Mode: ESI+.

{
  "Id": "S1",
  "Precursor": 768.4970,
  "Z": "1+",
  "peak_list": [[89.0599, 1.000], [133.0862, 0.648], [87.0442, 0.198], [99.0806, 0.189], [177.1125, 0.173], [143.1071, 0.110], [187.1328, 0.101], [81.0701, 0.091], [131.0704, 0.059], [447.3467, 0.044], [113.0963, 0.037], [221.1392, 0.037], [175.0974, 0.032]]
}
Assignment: Fragments with one fitting formula: 143.1071 C8H15O2+, 133.0862 C6H13O3+, 131.0704 C6H11O3+, 99.0806 C6H11O+, 89.0599 C4H9O2+, 87.0442 C4H7O2+, 81.0701 C6H9+. Commonly read as 133.0862 (polyethylene glycol unit), 89.0599 (polyethylene glycol unit), though other structures fit. Retention time: 350 s.

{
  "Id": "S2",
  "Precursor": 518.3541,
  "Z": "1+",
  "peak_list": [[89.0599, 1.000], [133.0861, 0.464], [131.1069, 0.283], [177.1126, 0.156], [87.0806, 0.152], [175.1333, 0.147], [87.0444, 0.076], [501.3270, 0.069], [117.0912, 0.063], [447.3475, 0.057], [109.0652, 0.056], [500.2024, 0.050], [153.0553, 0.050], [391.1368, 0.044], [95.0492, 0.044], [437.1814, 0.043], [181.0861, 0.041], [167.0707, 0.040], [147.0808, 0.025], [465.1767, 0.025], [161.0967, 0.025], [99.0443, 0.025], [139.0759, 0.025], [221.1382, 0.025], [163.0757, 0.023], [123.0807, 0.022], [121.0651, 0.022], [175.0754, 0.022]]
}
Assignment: Fragments with one fitting formula: 133.0861 C6H13O3+, 131.1069 C7H15O2+, 117.0912 C6H13O2+, 109.0652 C7H9O+, 89.0599 C4H9O2+, 87.0806 C5H11O+, 87.0444 C4H7O2+. Commonly read as 133.0861 (polyethylene glycol unit), 89.0599 (polyethylene glycol unit), though other structures fit. Retention time: 353 s.

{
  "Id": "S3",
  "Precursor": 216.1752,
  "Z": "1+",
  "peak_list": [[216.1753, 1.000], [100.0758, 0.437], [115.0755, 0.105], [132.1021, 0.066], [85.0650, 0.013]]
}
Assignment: No annotation. Retention time: 353 s.

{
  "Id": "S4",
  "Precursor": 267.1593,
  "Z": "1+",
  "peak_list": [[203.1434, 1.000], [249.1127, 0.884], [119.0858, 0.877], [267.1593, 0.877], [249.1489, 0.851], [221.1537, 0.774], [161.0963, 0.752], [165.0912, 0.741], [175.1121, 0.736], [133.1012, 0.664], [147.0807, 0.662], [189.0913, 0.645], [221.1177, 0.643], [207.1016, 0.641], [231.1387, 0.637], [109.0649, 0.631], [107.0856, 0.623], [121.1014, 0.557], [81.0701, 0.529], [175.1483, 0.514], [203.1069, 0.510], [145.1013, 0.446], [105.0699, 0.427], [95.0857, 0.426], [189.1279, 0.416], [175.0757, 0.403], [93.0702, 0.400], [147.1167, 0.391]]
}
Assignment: Fragments with one fitting formula: 147.1167 C11H15+, 145.1013 C11H13+, 133.1012 C10H13+, 121.1014 C9H13+, 119.0858 C9H11+, 109.0649 C7H9O+, 107.0856 C8H11+, 105.0699 C8H9+, 95.0857 C7H11+, 93.0702 C7H9+, 81.0701 C6H9+. Retention time: 350 s.

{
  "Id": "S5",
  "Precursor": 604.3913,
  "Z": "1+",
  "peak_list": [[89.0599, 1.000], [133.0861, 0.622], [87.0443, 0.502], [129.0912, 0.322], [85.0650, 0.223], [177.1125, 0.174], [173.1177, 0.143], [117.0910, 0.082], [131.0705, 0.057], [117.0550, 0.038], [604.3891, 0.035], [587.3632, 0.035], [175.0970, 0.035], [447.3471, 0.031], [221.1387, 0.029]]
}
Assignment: Fragments with one fitting formula: 173.1177 C9H17O3+, 133.0861 C6H13O3+, 131.0705 C6H11O3+, 129.0912 C7H13O2+, 117.0910 C6H13O2+, 89.0599 C4H9O2+, 87.0443 C4H7O2+, 85.0650 C5H9O+. Commonly read as 133.0861 (polyethylene glycol unit), 89.0599 (polyethylene glycol unit), though other structures fit. Retention time: 352 s.

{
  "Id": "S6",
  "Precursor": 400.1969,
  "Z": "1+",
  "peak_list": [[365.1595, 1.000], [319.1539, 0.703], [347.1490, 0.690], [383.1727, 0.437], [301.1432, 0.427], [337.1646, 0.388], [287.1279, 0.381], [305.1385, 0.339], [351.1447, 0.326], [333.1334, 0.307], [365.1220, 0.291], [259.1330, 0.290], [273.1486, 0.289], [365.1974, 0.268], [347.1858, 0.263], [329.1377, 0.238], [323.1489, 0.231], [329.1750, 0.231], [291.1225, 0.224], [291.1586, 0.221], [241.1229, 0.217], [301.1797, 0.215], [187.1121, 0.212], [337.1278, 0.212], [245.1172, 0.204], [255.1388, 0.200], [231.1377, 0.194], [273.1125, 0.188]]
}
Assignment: Not annotated. Retention time: 351 s.

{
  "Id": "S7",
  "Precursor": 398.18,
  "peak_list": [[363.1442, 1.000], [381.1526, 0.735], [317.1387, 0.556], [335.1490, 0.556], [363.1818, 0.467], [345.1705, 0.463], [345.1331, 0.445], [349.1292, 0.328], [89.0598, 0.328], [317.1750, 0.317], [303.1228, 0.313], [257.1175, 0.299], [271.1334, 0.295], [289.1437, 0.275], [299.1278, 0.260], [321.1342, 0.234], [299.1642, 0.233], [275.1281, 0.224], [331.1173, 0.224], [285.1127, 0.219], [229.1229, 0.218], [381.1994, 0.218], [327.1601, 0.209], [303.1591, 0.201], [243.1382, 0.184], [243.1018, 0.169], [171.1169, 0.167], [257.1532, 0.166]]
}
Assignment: Fragments with one fitting formula: 171.1169 C13H15+, 89.0598 C4H9O2+. Commonly read as 89.0598 (polyethylene glycol unit), though other structures fit. Retention time: 352 s.

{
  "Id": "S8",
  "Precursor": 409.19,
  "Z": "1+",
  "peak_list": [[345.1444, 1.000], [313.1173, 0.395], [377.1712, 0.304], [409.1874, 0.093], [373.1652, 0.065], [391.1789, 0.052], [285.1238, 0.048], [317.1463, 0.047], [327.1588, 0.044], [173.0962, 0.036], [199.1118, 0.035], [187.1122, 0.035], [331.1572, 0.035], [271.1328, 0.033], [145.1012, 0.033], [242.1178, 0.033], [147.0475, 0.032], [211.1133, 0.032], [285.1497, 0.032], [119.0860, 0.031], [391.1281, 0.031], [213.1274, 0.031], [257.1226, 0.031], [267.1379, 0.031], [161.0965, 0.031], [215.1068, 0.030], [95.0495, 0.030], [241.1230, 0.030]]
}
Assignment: Probably not a sample metabolite as such: calcium adduct ion, CaC17H36NO5Cl+. A better scan would help confirm this. (p = 0.79). Retention time: 353 s.

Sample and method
Source given for the study: environmental samples
Instrument: Q Exactive
Sample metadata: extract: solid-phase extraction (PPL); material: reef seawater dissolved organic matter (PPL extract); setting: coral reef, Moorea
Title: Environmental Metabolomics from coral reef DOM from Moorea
